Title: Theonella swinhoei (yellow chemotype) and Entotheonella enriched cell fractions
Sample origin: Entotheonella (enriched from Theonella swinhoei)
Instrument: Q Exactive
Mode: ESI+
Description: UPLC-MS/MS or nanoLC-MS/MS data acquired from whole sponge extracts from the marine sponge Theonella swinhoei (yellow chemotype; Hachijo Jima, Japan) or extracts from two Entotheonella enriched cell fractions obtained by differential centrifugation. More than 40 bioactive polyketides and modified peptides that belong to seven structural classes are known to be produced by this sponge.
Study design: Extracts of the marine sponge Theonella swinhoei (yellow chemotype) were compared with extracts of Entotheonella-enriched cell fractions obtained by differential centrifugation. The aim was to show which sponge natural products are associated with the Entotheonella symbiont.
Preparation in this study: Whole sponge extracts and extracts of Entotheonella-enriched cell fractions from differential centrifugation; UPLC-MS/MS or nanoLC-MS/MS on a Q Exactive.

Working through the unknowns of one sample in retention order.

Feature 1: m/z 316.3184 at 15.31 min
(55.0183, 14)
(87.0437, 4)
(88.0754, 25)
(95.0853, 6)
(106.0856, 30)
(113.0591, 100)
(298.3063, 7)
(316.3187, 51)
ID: Composition C19H42NO2+; not identified further.

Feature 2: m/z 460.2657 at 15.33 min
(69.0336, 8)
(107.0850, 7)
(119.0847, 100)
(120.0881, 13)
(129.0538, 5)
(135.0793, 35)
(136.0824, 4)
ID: By mass alone: 129.0538 C6H9O3+, 119.0847 C9H11+, 107.0850 C8H11+, 69.0336 C4H5O+.

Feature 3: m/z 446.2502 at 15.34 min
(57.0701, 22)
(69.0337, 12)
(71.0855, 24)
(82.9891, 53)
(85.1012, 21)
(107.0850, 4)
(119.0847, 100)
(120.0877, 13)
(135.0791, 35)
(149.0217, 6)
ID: By mass alone: 119.0847 C9H11+, 85.1012 C6H13+, 71.0855 C5H11+, 69.0337 C4H5O+, 57.0701 C4H9+.

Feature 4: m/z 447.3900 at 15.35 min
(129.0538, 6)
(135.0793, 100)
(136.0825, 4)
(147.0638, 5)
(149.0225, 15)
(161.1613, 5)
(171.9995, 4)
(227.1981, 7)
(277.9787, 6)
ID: By mass alone: 135.0793 C9H11O+, 129.0538 C6H9O3+. Tentative formulas, best first: C28H51N2O2+ (42% of fragment height).

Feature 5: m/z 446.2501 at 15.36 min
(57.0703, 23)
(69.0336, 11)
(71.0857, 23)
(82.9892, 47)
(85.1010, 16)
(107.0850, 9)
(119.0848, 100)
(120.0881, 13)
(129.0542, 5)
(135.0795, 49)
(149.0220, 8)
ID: By mass alone: 135.0795 C9H11O+, 119.0848 C9H11+, 107.0850 C8H11+, 85.1010 C6H13+, 71.0857 C5H11+, 69.0336 C4H5O+.

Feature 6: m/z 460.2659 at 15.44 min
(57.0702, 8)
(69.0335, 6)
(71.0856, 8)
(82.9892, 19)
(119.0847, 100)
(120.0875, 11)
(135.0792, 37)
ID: By mass alone: 119.0847 C9H11+, 71.0856 C5H11+, 69.0335 C4H5O+, 57.0702 C4H9+.

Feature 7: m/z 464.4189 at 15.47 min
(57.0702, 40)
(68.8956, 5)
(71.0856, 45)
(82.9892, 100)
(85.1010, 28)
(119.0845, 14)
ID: By mass alone: 119.0845 C9H11+, 85.1010 C6H13+, 71.0856 C5H11+, 57.0702 C4H9+.

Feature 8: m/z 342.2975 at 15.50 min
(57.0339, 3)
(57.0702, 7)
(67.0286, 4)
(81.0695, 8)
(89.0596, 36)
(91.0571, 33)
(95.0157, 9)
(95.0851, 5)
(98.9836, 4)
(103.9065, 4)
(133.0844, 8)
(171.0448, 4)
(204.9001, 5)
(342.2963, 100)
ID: By mass alone: 95.0851 C7H11+, 89.0596 C4H9O2+, 81.0695 C6H9+, 67.0286 C3H3N2+, 57.0702 C4H9+.

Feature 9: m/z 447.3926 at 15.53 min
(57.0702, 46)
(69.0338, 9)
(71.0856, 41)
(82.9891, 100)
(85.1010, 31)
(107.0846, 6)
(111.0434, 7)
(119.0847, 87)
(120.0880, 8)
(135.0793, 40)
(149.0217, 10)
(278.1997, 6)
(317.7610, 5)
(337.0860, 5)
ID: By mass alone: 135.0793 C9H11O+, 119.0847 C9H11+, 111.0434 C6H7O2+, 107.0846 C8H11+, 85.1010 C6H13+, 71.0856 C5H11+, 57.0702 C4H9+. Tentative formulas, best first: C31H52Na+ (55% of fragment height).

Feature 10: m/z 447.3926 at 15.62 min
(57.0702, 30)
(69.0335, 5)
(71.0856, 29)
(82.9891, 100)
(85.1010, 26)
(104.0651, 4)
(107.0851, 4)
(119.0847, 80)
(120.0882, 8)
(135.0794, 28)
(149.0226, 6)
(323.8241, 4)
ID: Ion C26H56O3P+, likely [M+H]+ of C26H55O3P; structure open. A better scan would help confirm this.
Chance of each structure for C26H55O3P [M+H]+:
  ditridecyl hydrogen phosphite, CCCCCCCCCCCCCOP(O)OCCCCCCCCCCCCC: 0.25
  bis(11-methyldodecyl) hydrogen phosphite, CC(C)CCCCCCCCCCOP(O)OCCCCCCCCCCC(C)C: 0.05
  octyl bis(3,5,5-trimethylhexyl) phosphite, CCCCCCCCOP(OCCC(C)CC(C)(C)C)OCCC(C)CC(C)(C)C: 0.03
  decyl dioctyl phosphite, CCCCCCCCCCOP(OCCCCCCCC)OCCCCCCCC: 0.03
  something else: 0.64
Assigned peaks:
  119.0847 C9H11+
  107.0851 C8H11+
  85.1010 C6H13+
  82.9891 H4O3P+
  71.0856 C5H11+
  57.0702 C4H9+

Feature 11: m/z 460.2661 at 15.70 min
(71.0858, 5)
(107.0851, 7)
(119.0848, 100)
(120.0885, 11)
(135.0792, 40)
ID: By mass alone: 119.0848 C9H11+, 107.0851 C8H11+.

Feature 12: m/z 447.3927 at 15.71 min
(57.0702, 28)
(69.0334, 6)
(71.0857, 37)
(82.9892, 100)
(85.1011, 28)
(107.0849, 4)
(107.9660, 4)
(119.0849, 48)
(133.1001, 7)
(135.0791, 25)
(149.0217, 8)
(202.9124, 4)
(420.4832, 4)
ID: Ion C26H56O3P+, likely [M+H]+ of C26H55O3P; structure open. A better scan would help confirm this.
Chance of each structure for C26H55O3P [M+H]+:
  ditridecyl hydrogen phosphite, CCCCCCCCCCCCCOP(O)OCCCCCCCCCCCCC: 0.25
  bis(11-methyldodecyl) hydrogen phosphite, CC(C)CCCCCCCCCCOP(O)OCCCCCCCCCCC(C)C: 0.05
  octyl bis(3,5,5-trimethylhexyl) phosphite, CCCCCCCCOP(OCCC(C)CC(C)(C)C)OCCC(C)CC(C)(C)C: 0.03
  decyl dioctyl phosphite, CCCCCCCCCCOP(OCCCCCCCC)OCCCCCCCC: 0.03
  something else: 0.64
Assigned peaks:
  133.1001 C10H13+
  119.0849 C9H11+
  107.0849 C8H11+
  85.1011 C6H13+
  82.9892 H4O3P+
  71.0857 C5H11+
  57.0702 C4H9+

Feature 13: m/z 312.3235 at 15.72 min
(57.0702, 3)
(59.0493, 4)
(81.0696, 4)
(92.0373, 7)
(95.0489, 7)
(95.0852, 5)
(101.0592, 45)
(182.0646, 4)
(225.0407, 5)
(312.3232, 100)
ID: Tentative composition C20H42NO+.

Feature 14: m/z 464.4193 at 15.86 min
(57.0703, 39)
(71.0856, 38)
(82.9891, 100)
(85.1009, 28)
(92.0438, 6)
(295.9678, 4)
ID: Tentative composition C26H59NO3P+. Another ion of the same compound would help confirm this.
Assigned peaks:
  85.1009 C6H13+
  82.9891 H4O3P+
  71.0856 C5H11+
  57.0703 C4H9+

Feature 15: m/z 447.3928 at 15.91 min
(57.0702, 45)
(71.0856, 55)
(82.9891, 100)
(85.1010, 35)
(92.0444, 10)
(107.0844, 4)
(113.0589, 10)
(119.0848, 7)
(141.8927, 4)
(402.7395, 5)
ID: Ion C26H56O3P+, likely [M+H]+ of C26H55O3P; structure open.
Chance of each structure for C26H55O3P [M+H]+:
  ditridecyl hydrogen phosphite, CCCCCCCCCCCCCOP(O)OCCCCCCCCCCCCC: 0.30
  bis(11-methyldodecyl) hydrogen phosphite, CC(C)CCCCCCCCCCOP(O)OCCCCCCCCCCC(C)C: 0.07
  octyl bis(3,5,5-trimethylhexyl) phosphite, CCCCCCCCOP(OCCC(C)CC(C)(C)C)OCCC(C)CC(C)(C)C: 0.04
  decyl dioctyl phosphite, CCCCCCCCCCOP(OCCCCCCCC)OCCCCCCCC: 0.04
  CC(C)CCCCCCCOP(OCCCCCC(C)C)OCCCCCC(C)C (in silico): 0.03
  something else: 0.52
Assigned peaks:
  119.0848 C9H11+
  107.0844 C8H11+
  85.1010 C6H13+
  82.9891 H4O3P+
  71.0856 C5H11+
  57.0702 C4H9+

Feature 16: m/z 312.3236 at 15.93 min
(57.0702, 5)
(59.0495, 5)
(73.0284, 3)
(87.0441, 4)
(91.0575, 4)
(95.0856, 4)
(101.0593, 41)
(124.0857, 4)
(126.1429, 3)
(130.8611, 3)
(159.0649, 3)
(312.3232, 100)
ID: Tentative composition C20H42NO+.

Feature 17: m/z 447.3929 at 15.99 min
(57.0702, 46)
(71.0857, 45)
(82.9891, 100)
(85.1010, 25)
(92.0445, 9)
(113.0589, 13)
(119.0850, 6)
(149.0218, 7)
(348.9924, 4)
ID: Ion C26H56O3P+, likely [M+H]+ of C26H55O3P; structure open.
Chance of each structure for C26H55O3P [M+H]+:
  ditridecyl hydrogen phosphite, CCCCCCCCCCCCCOP(O)OCCCCCCCCCCCCC: 0.30
  bis(11-methyldodecyl) hydrogen phosphite, CC(C)CCCCCCCCCCOP(O)OCCCCCCCCCCC(C)C: 0.07
  octyl bis(3,5,5-trimethylhexyl) phosphite, CCCCCCCCOP(OCCC(C)CC(C)(C)C)OCCC(C)CC(C)(C)C: 0.04
  decyl dioctyl phosphite, CCCCCCCCCCOP(OCCCCCCCC)OCCCCCCCC: 0.04
  CC(C)CCCCCCCOP(OCCCCCC(C)C)OCCCCCC(C)C (in silico): 0.03
  something else: 0.52
Assigned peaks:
  119.0850 C9H11+
  85.1010 C6H13+
  82.9891 H4O3P+
  71.0857 C5H11+
  57.0702 C4H9+

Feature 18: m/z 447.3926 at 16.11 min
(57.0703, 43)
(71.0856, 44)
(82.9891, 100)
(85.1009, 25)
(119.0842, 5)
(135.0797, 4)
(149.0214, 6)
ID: Ion C26H56O3P+, likely [M+H]+ of C26H55O3P; structure open.
Chance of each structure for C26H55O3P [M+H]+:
  ditridecyl hydrogen phosphite, CCCCCCCCCCCCCOP(O)OCCCCCCCCCCCCC: 0.30
  bis(11-methyldodecyl) hydrogen phosphite, CC(C)CCCCCCCCCCOP(O)OCCCCCCCCCCC(C)C: 0.07
  octyl bis(3,5,5-trimethylhexyl) phosphite, CCCCCCCCOP(OCCC(C)CC(C)(C)C)OCCC(C)CC(C)(C)C: 0.04
  decyl dioctyl phosphite, CCCCCCCCCCOP(OCCCCCCCC)OCCCCCCCC: 0.04
  CC(C)CCCCCCCOP(OCCCCCC(C)C)OCCCCCC(C)C (in silico): 0.03
  something else: 0.52
Assigned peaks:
  119.0842 C9H11+
  85.1009 C6H13+
  82.9891 H4O3P+
  71.0856 C5H11+
  57.0703 C4H9+

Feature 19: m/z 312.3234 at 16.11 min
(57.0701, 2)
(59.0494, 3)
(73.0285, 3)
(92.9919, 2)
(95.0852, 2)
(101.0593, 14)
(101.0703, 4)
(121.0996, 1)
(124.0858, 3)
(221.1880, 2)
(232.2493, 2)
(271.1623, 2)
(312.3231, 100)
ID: Tentative composition C20H42NO+.

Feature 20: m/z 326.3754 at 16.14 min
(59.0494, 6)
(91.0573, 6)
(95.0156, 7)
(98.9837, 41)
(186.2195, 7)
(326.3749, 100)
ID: Tentative composition C22H48N+.

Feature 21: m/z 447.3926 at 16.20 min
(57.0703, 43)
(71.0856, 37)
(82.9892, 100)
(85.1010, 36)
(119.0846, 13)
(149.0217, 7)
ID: Ion C26H56O3P+, likely [M+H]+ of C26H55O3P; structure open.
Chance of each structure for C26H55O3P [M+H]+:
  ditridecyl hydrogen phosphite, CCCCCCCCCCCCCOP(O)OCCCCCCCCCCCCC: 0.30
  bis(11-methyldodecyl) hydrogen phosphite, CC(C)CCCCCCCCCCOP(O)OCCCCCCCCCCC(C)C: 0.07
  octyl bis(3,5,5-trimethylhexyl) phosphite, CCCCCCCCOP(OCCC(C)CC(C)(C)C)OCCC(C)CC(C)(C)C: 0.04
  decyl dioctyl phosphite, CCCCCCCCCCOP(OCCCCCCCC)OCCCCCCCC: 0.04
  CC(C)CCCCCCCOP(OCCCCCC(C)C)OCCCCCC(C)C (in silico): 0.03
  something else: 0.52
Assigned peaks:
  119.0846 C9H11+
  85.1010 C6H13+
  82.9892 H4O3P+
  71.0856 C5H11+
  57.0703 C4H9+

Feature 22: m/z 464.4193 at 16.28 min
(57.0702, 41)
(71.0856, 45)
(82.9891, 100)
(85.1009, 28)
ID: Tentative composition C26H59NO3P+. Another ion of the same compound would help confirm this.
Assigned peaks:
  85.1009 C6H13+
  82.9891 H4O3P+
  71.0856 C5H11+
  57.0702 C4H9+

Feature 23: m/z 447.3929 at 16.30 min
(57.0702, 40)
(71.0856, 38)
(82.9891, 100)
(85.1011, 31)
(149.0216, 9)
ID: Ion C26H56O3P+, likely [M+H]+ of C26H55O3P; structure open.
Chance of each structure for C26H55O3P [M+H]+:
  ditridecyl hydrogen phosphite, CCCCCCCCCCCCCOP(O)OCCCCCCCCCCCCC: 0.30
  bis(11-methyldodecyl) hydrogen phosphite, CC(C)CCCCCCCCCCOP(O)OCCCCCCCCCCC(C)C: 0.07
  octyl bis(3,5,5-trimethylhexyl) phosphite, CCCCCCCCOP(OCCC(C)CC(C)(C)C)OCCC(C)CC(C)(C)C: 0.04
  decyl dioctyl phosphite, CCCCCCCCCCOP(OCCCCCCCC)OCCCCCCCC: 0.04
  CC(C)CCCCCCCOP(OCCCCCC(C)C)OCCCCCC(C)C (in silico): 0.03
  something else: 0.52
Assigned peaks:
  85.1011 C6H13+
  82.9891 H4O3P+
  71.0856 C5H11+
  57.0702 C4H9+

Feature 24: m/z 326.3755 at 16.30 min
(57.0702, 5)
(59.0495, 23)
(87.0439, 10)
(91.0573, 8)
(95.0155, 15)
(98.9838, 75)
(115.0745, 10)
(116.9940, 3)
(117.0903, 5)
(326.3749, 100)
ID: Tentative composition C22H48N+. Much of the strong signal is not assigned to this ion.

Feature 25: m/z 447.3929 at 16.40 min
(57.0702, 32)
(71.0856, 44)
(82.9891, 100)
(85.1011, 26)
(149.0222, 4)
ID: Ion C26H56O3P+, likely [M+H]+ of C26H55O3P; structure open.
Chance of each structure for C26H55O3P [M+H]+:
  ditridecyl hydrogen phosphite, CCCCCCCCCCCCCOP(O)OCCCCCCCCCCCCC: 0.30
  bis(11-methyldodecyl) hydrogen phosphite, CC(C)CCCCCCCCCCOP(O)OCCCCCCCCCCC(C)C: 0.07
  octyl bis(3,5,5-trimethylhexyl) phosphite, CCCCCCCCOP(OCCC(C)CC(C)(C)C)OCCC(C)CC(C)(C)C: 0.04
  decyl dioctyl phosphite, CCCCCCCCCCOP(OCCCCCCCC)OCCCCCCCC: 0.04
  CC(C)CCCCCCCOP(OCCCCCC(C)C)OCCCCCC(C)C (in silico): 0.03
  something else: 0.52
Assigned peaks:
  85.1011 C6H13+
  82.9891 H4O3P+
  71.0856 C5H11+
  57.0702 C4H9+

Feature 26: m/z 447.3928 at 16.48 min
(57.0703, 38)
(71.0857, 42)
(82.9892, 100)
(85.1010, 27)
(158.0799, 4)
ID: Ion C26H56O3P+, likely [M+H]+ of C26H55O3P; structure open.
Chance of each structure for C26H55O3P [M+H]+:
  ditridecyl hydrogen phosphite, CCCCCCCCCCCCCOP(O)OCCCCCCCCCCCCC: 0.30
  bis(11-methyldodecyl) hydrogen phosphite, CC(C)CCCCCCCCCCOP(O)OCCCCCCCCCCC(C)C: 0.07
  octyl bis(3,5,5-trimethylhexyl) phosphite, CCCCCCCCOP(OCCC(C)CC(C)(C)C)OCCC(C)CC(C)(C)C: 0.04
  decyl dioctyl phosphite, CCCCCCCCCCOP(OCCCCCCCC)OCCCCCCCC: 0.04
  CC(C)CCCCCCCOP(OCCCCCC(C)C)OCCCCCC(C)C (in silico): 0.03
  something else: 0.52
Assigned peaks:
  85.1010 C6H13+
  82.9892 H4O3P+
  71.0857 C5H11+
  57.0703 C4H9+

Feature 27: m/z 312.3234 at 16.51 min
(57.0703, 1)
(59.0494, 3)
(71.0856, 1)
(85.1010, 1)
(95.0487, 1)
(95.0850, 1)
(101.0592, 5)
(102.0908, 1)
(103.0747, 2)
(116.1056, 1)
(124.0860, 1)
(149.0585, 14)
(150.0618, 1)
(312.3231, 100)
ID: Tentative composition C20H42NO+. The call may need more than this one scan.

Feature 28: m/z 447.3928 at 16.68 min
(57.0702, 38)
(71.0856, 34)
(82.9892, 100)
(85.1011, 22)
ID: Ion C26H56O3P+, likely [M+H]+ of C26H55O3P; structure open.
Chance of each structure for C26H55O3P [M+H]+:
  ditridecyl hydrogen phosphite, CCCCCCCCCCCCCOP(O)OCCCCCCCCCCCCC: 0.30
  bis(11-methyldodecyl) hydrogen phosphite, CC(C)CCCCCCCCCCOP(O)OCCCCCCCCCCC(C)C: 0.07
  octyl bis(3,5,5-trimethylhexyl) phosphite, CCCCCCCCOP(OCCC(C)CC(C)(C)C)OCCC(C)CC(C)(C)C: 0.04
  decyl dioctyl phosphite, CCCCCCCCCCOP(OCCCCCCCC)OCCCCCCCC: 0.04
  CC(C)CCCCCCCOP(OCCCCCC(C)C)OCCCCCC(C)C (in silico): 0.03
  something else: 0.52
Assigned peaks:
  85.1011 C6H13+
  82.9892 H4O3P+
  71.0856 C5H11+
  57.0702 C4H9+

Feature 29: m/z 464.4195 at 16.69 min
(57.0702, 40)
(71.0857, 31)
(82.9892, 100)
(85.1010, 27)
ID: Tentative composition C26H59NO3P+. Another ion of the same compound would help confirm this.
Assigned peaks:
  85.1010 C6H13+
  82.9892 H4O3P+
  71.0857 C5H11+
  57.0702 C4H9+
